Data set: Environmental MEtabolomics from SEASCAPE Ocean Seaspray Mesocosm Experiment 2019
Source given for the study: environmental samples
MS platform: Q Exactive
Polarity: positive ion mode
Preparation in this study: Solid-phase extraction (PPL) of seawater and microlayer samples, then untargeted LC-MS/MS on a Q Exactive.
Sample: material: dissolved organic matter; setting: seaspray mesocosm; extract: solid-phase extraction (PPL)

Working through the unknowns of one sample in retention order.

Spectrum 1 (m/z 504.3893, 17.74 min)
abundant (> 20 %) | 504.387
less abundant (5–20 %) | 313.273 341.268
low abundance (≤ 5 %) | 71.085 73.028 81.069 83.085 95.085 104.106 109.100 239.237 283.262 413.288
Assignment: Ranked ion formulas (unconfirmed): C27H54NO7+, score 0.78. If C27H54NO7+: fragments: 341.268 C20H37O4+, 313.273 C19H37O3+, 283.262 C18H35O2+, 239.237 C16H31O+, 109.100 C8H13+, 95.085 C7H11+, 83.085 C6H11+, 81.069 C6H9+, 73.028 C3H5O2+, 71.085 C5H11+.

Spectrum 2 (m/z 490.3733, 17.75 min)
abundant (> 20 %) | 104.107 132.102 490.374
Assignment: Likely LDGCC 16:0, CCCCCCCCCCCCCCCC(=O)OCC(O)COC(OCC[N+](C)(C)C)C(=O)[O-] or a close isomer (C26H51NO7, [M+H]+).
Candidates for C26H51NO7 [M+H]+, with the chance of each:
  LDGCC 16:0, CCCCCCCCCCCCCCCC(=O)OCC(O)COC(OCC[N+](C)(C)C)C(=O)[O-] (0.84)
  something else (0.16)
Peaks:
  490.374: precursor
  132.102: C6H14NO2+
  104.107: C5H14NO+

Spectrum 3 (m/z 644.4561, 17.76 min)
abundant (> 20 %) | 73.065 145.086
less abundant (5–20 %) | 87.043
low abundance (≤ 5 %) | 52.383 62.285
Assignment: C31H66NO12+; most likely C31H62O12 as [M+NH4]+. No structure assigned.
Peaks:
  145.086: C7H13O3+
  87.043: C4H7O2+
  73.065: C4H9O+

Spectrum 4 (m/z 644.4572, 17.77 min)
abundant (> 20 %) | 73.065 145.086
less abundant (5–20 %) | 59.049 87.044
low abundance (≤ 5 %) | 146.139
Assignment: C31H66NO12+; most likely C31H62O12 as [M+NH4]+. No structure assigned.
Peaks:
  145.086: C7H13O3+
  87.044: C4H7O2+
  73.065: C4H9O+
  59.049: C3H7O+

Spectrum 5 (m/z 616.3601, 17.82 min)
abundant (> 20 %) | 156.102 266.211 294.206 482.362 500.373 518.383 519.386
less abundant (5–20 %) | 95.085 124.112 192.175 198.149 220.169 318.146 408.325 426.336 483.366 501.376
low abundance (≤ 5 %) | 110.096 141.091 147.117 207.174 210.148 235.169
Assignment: Losses from the precursor: H3PO4 to 518.383. By mass alone: 156.102 C8H14NO2+, 124.112 C8H14N+, 95.085 C7H11+. Ranked ion formulas (unconfirmed): C33H55KNO7+, score 0.10.

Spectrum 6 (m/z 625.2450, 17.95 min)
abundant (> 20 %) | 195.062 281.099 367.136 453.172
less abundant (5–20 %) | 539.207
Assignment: [M+Na]+ of C28H42O14; best candidate, uncertain: CC1CC(=O)OC(C)CC(=O)OC(C)CC(=O)OC(C)CC(=O)OC(C)CC(=O)OC(C)CC(=O)OC(C)CC(=O)O1.
Candidates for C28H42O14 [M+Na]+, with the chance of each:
  CC1CC(=O)OC(C)CC(=O)OC(C)CC(=O)OC(C)CC(=O)OC(C)CC(=O)OC(C)CC(=O)OC(C)CC(=O)O1 (0.59)
  CCC1OC(=O)C(CC)OC(=O)C(CC)OC(=O)C(CC)OC(=O)C(CC)OC(=O)C(CC)OC(=O)C(CC)OC1=O (0.06)
  something else (0.35)
Peaks:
  539.207: C24H36NaO12+ loss of C4H6O2
  453.172: C20H30NaO10+
  367.136: C16H24NaO8+
  281.099: C12H18NaO6+
  195.062: C8H12NaO4+

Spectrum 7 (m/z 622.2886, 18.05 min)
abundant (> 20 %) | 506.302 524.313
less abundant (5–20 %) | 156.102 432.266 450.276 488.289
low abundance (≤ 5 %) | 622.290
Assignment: Losses from the precursor: H3PO4 to 524.313. By mass alone: 156.102 C8H14NO2+.

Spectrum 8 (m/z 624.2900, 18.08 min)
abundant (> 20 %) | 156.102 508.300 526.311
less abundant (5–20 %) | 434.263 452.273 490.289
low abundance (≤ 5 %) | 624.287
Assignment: By mass alone: 156.102 C8H14NO2+. Ranked ion formulas (unconfirmed): C29H48NNaO10P+, score 0.27.

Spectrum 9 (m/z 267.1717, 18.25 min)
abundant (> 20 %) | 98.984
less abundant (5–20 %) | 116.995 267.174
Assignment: [M+H]+ of C12H27O4P; best candidate, uncertain: Tributyl phosphate, CCCCOP(=O)(OCCCC)OCCCC. This scan alone may not settle the call.
Candidates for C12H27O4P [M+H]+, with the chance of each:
  Tributyl phosphate, CCCCOP(=O)(OCCCC)OCCCC (0.62)
  Triisobutyl phosphate, CC(C)COP(=O)(OCC(C)C)OCC(C)C (0.03)
  something else (0.35)
Peaks:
  267.174: precursor
  98.984: H4O4P+

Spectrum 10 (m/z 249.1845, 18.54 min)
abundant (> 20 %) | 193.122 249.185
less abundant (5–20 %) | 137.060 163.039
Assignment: Likely 3',5'-Bis(tert-butyl)-4'-hydroxyacetophenone, CC(=O)c1cc(C(C)(C)C)c(O)c(C(C)(C)C)c1 (C16H24O2, [M+H]+).
Candidates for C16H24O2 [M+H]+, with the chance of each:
  3',5'-Bis(tert-butyl)-4'-hydroxyacetophenone, CC(=O)c1cc(C(C)(C)C)c(O)c(C(C)(C)C)c1 (0.82)
  1-(3,5-dibutyl-4-hydroxyphenyl)ethanone, CCCCc1cc(C(C)=O)cc(CCCC)c1O (0.04)
  something else (0.14)
Peaks:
  249.185: precursor
  193.122: C12H17O2+ loss of C4H8
  137.060: C8H9O2+

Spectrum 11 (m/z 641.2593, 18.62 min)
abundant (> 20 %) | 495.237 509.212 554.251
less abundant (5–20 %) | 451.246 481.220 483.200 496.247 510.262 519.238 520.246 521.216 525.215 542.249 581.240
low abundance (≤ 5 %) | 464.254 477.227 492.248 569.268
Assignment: C35H37N4O8+; most likely C35H36N4O8 as [M+H]+. No structure assigned. This scan alone may not settle the call.
Peaks:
  510.262: C33H36NO4+
  496.247: C32H34NO4+
  483.200: C27H31O8+

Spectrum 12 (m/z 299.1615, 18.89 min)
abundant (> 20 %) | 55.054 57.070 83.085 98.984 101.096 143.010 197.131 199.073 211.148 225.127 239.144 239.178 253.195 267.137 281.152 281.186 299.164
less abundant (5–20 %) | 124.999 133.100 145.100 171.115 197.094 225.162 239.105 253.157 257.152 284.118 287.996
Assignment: [M+H]+ of C12H27O6P; best candidate, uncertain: Bis(2-butoxyethyl) hydrogen phosphate, CCCCOCCOP(=O)(O)OCCOCCCC.
Candidates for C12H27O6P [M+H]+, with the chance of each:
  Bis(2-butoxyethyl) hydrogen phosphate, CCCCOCCOP(=O)(O)OCCOCCCC (0.60)
  bis[2-(2-methylpropoxy)ethyl] hydrogen phosphate, CC(C)COCCOP(=O)(O)OCCOCC(C)C (0.04)
  something else (0.36)
Peaks:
  299.164: precursor
  225.162: C10H26O3P+ loss of C2H2O3
  199.073: C6H16O5P+
  197.094: C7H18O4P+
  145.100: C11H13+
  143.010: C2H8O5P+
  133.100: C10H13+
  124.999: C2H6O4P+
  101.096: C6H13O+
  98.984: H4O4P+
  83.085: C6H11+
  57.070: C4H9+
  55.054: C4H7+

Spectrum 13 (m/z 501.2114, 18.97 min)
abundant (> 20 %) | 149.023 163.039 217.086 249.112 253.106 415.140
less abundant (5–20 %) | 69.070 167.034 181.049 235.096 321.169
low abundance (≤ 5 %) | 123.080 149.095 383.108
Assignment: C27H33O9+; most likely C27H32O9 as [M+H]+. No structure assigned.
Peaks:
  321.169: C18H25O5+
  253.106: C13H17O5+
  249.112: C14H17O4+
  235.096: C13H15O4+
  217.086: C13H13O3+
  181.049: C9H9O4+
  167.034: C8H7O4+
  163.039: C9H7O3+
  149.095: C10H13O+
  149.023: C8H5O3+
  123.080: C8H11O+
  69.070: C5H9+

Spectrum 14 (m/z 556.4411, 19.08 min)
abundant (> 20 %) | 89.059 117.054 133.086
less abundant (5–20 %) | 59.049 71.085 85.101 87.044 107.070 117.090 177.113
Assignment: Tentatively Octaethylene glycol monododecyl ether, CCCCCCCCCCCCOCCOCCOCCOCCOCCOCCOCCOCCO or a related isomer (C28H58O9, [M+NH4]+).
Candidates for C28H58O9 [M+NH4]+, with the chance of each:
  Octaethylene glycol monododecyl ether, CCCCCCCCCCCCOCCOCCOCCOCCOCCOCCOCCOCCO (0.69)
  something else (0.31)
Peaks:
  177.113: C8H17O4+
  133.086: C6H13O3+
  117.090: C6H13O2+
  117.054: C5H9O3+
  107.070: C4H11O3+
  89.059: C4H9O2+
  87.044: C4H7O2+
  85.101: C6H13+
  71.085: C5H11+
  59.049: C3H7O+

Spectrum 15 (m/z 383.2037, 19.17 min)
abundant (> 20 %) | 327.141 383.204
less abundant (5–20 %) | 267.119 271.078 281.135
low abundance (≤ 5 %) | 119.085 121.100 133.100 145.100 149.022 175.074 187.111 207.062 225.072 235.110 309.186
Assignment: Likely Tributyl citrate, CCCCOC(=O)CC(O)(CC(=O)OCCCC)C(=O)OCCCC (C18H32O7, [M+Na]+). Class: Carboxylic acids and derivatives.
Candidates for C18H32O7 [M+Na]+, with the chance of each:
  Tributyl citrate, CCCCOC(=O)CC(O)(CC(=O)OCCCC)C(=O)OCCCC (0.83)
  tris(2-methylpropyl) 2-hydroxypropane-1,2,3-tricarboxylate, CC(C)COC(=O)CC(O)(CC(=O)OCC(C)C)C(=O)OCC(C)C (0.06)
  something else (0.11)
Peaks:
  383.204: precursor
  327.141: C14H24NaO7+ loss of C4H8
  281.135: C13H22NaO5+
  271.078: C10H16NaO7+
  267.119: C12H20NaO5+
  225.072: C9H14NaO5+
  207.062: C9H12NaO4+
  187.111: C13H15O+
  149.022: C8H5O3+
  145.100: C11H13+
  133.100: C10H13+
  121.100: C9H13+
  119.085: C9H11+

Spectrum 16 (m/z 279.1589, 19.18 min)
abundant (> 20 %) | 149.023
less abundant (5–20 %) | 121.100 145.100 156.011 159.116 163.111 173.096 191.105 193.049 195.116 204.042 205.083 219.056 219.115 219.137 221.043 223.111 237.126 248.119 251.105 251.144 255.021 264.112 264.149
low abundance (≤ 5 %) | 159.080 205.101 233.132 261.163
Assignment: Tentatively Dibutyl phthalate, CCCCOC(=O)c1ccccc1C(=O)OCCCC or a related isomer (C16H22O4, [M+H]+).
Candidates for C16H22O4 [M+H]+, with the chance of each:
  Dibutyl phthalate, CCCCOC(=O)c1ccccc1C(=O)OCCCC (0.26)
  Butyl isobutyl phthalate, CCCCOC(=O)c1ccccc1C(=O)OCC(C)C (0.06)
  something else (0.68)
Peaks:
  219.137: C14H19O2+ loss of C2H4O2
  195.116: C15H15+ loss of CH8O4
  193.049: C10H9O4+ loss of C6H14
  173.096: C12H13O+
  163.111: C11H15O+
  159.116: C12H15+
  159.080: C11H11O+
  149.023: C8H5O3+
  145.100: C11H13+
  121.100: C9H13+

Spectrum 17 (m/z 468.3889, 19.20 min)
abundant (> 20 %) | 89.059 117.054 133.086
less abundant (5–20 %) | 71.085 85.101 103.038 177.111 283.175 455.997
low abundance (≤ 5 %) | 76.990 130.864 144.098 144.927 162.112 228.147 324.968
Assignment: C24H54NO7+; most likely C24H50O7 as [M+NH4]+. No structure assigned.
Candidates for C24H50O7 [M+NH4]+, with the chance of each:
  Hexaethylene glycol monododecyl ether, CCCCCCCCCCCCOCCOCCOCCOCCOCCOCCO (0.34)
  CCCCCCCCCCC(C)OCCOCCOCCOCCOCCOCCO (in silico) (0.05)
  something else (0.61)
Peaks:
  283.175: C12H27O7+
  162.112: C7H16NO3+
  117.054: C5H9O3+
  103.038: C4H7O3+
  85.101: C6H13+
  71.085: C5H11+

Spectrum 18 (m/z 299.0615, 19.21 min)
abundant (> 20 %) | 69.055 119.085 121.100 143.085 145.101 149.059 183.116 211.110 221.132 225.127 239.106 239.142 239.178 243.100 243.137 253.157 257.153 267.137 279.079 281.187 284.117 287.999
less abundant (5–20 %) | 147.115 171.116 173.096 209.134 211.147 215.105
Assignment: Unknown.

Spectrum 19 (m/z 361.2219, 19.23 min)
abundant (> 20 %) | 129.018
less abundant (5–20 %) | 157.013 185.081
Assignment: Likely Tributyl citrate, CCCCOC(=O)CC(O)(CC(=O)OCCCC)C(=O)OCCCC (C18H32O7, [M+H]+).
Candidates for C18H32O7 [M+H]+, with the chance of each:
  Tributyl citrate, CCCCOC(=O)CC(O)(CC(=O)OCCCC)C(=O)OCCCC (0.80)
  tris(2-methylpropyl) 2-hydroxypropane-1,2,3-tricarboxylate, CC(C)COC(=O)CC(O)(CC(=O)OCC(C)C)C(=O)OCC(C)C (0.05)
  something else (0.15)
Peaks:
  185.081: C9H13O4+
  157.013: C6H5O5+
  129.018: C5H5O4+
